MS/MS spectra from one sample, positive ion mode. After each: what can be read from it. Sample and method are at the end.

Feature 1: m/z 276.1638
mz 146.0570 intensity 9
mz 175.0630 intensity 91
mz 176.0635 intensity 10
mz 188.0715 intensity 14 C11H10NO2+
mz 191.0557 intensity 16
mz 200.1147 intensity 9
mz 272.1976 intensity 11
mz 273.2038 intensity 10
mz 274.1819 intensity 100
mz 276.1604 intensity 29 C16H22NO3+ precursor
Call: C16H22NO3+; most likely C16H21NO3 as [M+H]+. No structure assigned. Retention 238 s.
Chance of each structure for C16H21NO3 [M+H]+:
- 2-heptyl-1,3-dihydroxyquinolin-4-one, CCCCCCCc1c(O)c(=O)c2ccccc2n1O 0.10
- 3-hydroxy-2-(7-hydroxyheptyl)-1H-quinolin-4-one, OCCCCCCCc1nc2ccccc2c(O)c1O (in silico) 0.09
- O=c1cc(CCCCCCCO)[nH]c2c(O)cccc12 (in silico) 0.03
- not listed 0.78

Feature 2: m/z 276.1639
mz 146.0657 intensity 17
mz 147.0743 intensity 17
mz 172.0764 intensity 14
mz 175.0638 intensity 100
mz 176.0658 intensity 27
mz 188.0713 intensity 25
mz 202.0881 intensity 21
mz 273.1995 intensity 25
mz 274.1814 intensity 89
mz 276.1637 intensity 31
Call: Likely calcium adduct ion: CaC15H26NO+. This scan alone may not settle the call. Retention 240 s.

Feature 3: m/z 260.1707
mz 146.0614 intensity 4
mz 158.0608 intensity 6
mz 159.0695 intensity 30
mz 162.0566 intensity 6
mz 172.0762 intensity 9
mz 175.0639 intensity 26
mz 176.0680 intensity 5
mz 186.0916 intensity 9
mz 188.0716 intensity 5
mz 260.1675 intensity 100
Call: Likely calcium adduct ion: CaC15H26N+. Retention 242 s.

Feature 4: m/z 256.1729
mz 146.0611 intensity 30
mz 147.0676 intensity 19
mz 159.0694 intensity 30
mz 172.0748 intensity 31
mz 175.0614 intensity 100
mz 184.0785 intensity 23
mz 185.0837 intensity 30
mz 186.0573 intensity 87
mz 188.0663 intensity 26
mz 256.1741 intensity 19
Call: Ion formula probably C17H22NO+. This scan alone may not settle the call. Much of the strong signal is not assigned to this ion. Retention 243 s.

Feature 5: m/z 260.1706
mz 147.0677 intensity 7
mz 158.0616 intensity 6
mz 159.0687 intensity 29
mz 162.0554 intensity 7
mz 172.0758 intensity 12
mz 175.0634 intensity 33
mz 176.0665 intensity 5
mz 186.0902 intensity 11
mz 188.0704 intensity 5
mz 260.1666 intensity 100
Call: Likely calcium adduct ion: CaC15H26N+. Retention 244 s.

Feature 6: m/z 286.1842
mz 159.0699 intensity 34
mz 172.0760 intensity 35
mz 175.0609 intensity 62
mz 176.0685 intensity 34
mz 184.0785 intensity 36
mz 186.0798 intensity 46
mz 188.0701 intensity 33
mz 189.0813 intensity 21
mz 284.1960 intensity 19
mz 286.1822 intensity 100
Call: Ion formula probably C18H24NO2+. This scan alone may not settle the call. Retention 244 s.

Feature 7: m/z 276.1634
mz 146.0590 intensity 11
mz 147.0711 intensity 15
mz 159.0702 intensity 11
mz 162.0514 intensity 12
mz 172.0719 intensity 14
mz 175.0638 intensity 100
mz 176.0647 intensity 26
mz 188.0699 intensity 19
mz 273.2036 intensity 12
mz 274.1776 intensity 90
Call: Ion formula probably C16H22NO3+. This scan alone may not settle the call. Retention 245 s.

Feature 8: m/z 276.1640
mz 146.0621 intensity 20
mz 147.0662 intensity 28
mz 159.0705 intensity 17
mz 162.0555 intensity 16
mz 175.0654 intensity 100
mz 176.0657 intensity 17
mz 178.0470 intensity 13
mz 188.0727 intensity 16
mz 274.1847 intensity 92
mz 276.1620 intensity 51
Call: Likely calcium adduct ion: CaC15H26NO+. This scan alone may not settle the call. Retention 246 s.

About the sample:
Sample origin: Pseudomonas aeruginosa
Mass spectrometer: microTOF LC
Extract: ethyl acetate/methanol
Strain: PA14
Genotype: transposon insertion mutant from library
Study: P aeruginosa PA14 transposon library ethyl acetate/methanol extractions
